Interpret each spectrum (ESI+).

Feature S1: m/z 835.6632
[(652.598 13) | (776.591 22) <C44H84NNaO6P+ (C3H9N lost)> | (835.663 100) <C47H93N2NaO6P+ precursor>]
Annotation: Likely the lipid SM 42:2;O2 (C47H93N2O6P, [M+Na]+). tR 7.8 min.

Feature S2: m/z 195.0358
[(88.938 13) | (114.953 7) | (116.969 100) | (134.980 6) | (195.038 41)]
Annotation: Likely inorganic or metal-containing ion. tR 8.0 min.

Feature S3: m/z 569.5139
[(313.275 22) <C19H37O3+> | (550.628 48) | (551.503 100) <C35H67O4+ (H2O lost)>]
Annotation: Likely formula C35H68O5 ([M+H]+, ion C35H69O5+). tR 8.1 min.

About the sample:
Sample origin: Homo sapiens
Clinical group: bipolar disorder (type I)
Material: fasted plasma
Method: positive mode QTOF
Dataset: Metabolomics Workbench ST000664 - GNPS - Nutritional Psychiatric Illness Studies
Repository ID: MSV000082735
